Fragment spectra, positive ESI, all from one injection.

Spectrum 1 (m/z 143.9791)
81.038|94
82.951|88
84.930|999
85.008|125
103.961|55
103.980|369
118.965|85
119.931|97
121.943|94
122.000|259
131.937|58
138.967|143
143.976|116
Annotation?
Reads as inorganic or metal-containing ion. RT 348 s.

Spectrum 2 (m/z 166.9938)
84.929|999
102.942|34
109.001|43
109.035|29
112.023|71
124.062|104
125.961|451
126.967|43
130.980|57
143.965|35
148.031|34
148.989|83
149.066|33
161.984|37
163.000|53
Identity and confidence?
Reads as inorganic or metal-containing ion. RT 369 s.

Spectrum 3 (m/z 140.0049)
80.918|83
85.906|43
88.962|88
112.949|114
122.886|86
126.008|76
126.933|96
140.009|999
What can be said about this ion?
Reads as inorganic or metal-containing ion. RT 402 s.

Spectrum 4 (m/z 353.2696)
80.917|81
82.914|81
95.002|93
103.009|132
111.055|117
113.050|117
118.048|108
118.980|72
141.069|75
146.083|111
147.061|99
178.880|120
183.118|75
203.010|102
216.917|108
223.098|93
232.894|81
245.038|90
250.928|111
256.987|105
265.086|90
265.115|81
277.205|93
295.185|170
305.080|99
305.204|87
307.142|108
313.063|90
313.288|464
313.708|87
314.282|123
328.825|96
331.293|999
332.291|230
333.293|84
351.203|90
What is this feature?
No formula scored well. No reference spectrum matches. RT 436 s.

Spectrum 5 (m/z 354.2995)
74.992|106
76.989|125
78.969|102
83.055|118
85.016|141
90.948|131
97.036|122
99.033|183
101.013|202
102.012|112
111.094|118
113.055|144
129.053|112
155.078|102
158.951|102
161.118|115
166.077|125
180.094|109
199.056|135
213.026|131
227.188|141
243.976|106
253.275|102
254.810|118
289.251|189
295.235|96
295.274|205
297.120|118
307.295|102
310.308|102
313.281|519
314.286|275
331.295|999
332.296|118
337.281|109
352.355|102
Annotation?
Mass differences fit CO2 to 310.308. No formula scored well. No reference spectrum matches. RT 449 s.

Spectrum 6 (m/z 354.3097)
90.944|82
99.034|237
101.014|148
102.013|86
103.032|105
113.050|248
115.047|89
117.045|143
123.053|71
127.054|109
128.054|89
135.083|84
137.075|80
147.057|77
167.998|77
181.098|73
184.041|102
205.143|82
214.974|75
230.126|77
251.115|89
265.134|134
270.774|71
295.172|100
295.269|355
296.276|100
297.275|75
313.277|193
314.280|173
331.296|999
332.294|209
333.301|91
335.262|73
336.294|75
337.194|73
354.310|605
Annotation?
No formula scored well. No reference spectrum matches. RT 471 s.

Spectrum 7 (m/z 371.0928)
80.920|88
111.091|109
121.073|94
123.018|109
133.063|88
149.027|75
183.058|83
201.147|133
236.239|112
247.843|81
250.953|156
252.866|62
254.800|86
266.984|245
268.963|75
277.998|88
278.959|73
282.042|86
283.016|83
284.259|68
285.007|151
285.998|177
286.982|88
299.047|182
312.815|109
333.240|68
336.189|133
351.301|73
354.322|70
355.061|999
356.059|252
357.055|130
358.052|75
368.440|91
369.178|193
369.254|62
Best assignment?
Formula candidates: C15H19N2O7S+, score 0.11. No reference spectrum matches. RT 478 s.

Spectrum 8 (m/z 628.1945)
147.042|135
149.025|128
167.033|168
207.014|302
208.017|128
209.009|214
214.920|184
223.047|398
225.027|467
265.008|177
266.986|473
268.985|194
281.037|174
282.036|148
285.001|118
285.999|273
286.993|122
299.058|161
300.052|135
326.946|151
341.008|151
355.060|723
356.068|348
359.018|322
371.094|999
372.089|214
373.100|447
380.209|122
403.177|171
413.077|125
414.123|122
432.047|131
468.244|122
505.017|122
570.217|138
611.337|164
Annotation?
Formula candidates: C30H36ClNNaO10+, score 0.08. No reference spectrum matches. RT 479 s.

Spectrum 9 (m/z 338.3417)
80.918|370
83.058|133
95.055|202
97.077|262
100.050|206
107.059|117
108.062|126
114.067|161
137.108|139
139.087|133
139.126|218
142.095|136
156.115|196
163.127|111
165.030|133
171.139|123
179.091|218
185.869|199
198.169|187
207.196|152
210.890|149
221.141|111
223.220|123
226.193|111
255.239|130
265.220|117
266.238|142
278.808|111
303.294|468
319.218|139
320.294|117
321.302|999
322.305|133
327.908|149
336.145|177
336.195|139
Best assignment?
No formula scored well. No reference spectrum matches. RT 487 s.

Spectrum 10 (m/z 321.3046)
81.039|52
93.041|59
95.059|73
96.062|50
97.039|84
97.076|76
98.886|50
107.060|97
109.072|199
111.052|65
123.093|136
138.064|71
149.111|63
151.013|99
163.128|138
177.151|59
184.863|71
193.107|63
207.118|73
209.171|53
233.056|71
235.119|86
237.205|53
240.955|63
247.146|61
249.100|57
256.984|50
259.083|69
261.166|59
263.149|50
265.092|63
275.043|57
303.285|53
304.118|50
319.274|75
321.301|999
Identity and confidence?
No formula scored well. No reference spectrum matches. RT 495 s.

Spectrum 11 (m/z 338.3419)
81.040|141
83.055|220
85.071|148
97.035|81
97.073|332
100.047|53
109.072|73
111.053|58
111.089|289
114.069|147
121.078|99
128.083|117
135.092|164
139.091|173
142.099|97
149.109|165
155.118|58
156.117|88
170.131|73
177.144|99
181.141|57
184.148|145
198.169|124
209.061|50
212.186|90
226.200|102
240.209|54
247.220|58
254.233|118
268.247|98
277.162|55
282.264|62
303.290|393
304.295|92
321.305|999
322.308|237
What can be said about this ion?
No formula scored well. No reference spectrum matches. RT 537 s.

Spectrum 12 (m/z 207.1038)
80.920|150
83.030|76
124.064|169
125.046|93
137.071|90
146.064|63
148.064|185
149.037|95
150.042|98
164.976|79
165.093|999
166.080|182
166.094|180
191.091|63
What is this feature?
Mass differences fit C2H2O to 165.093. No formula scored well. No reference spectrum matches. RT 545 s.

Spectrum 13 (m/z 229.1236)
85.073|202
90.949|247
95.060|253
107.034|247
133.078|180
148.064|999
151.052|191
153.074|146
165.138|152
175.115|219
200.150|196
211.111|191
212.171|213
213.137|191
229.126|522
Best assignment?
Mass differences fit H2O to 211.111. No formula scored well. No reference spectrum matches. RT 547 s.

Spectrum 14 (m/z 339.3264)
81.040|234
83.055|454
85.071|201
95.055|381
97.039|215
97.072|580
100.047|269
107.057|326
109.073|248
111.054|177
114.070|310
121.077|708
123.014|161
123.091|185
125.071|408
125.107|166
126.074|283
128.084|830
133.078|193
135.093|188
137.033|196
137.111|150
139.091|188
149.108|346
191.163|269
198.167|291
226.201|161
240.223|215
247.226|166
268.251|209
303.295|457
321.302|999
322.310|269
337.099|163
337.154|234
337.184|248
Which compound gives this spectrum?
No formula scored well. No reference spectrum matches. RT 552 s.

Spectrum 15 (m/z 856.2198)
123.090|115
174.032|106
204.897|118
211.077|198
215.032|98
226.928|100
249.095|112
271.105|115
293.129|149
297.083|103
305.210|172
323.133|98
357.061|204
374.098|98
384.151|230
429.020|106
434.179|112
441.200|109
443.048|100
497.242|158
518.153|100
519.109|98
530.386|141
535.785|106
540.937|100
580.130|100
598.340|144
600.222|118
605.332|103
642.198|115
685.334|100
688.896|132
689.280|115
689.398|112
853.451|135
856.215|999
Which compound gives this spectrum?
Best ion formula, uncertain: C42H40NaO18+. The selected precursor is its M+1 isotope peak. RT 554 s.

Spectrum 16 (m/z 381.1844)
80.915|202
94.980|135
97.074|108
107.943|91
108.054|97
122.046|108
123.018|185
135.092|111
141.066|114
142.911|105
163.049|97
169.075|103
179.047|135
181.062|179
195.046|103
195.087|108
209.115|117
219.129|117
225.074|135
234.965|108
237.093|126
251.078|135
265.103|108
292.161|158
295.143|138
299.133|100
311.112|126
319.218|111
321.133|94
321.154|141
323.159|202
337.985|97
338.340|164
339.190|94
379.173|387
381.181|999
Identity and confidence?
Mass differences fit C6H10O5 to 219.129. No formula scored well. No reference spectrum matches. RT 559 s.

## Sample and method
Instrument: maXis
Run type: blank
Dataset: 20200205 FecalKit LCMS Evaluation
Keywords: fecal, swabs
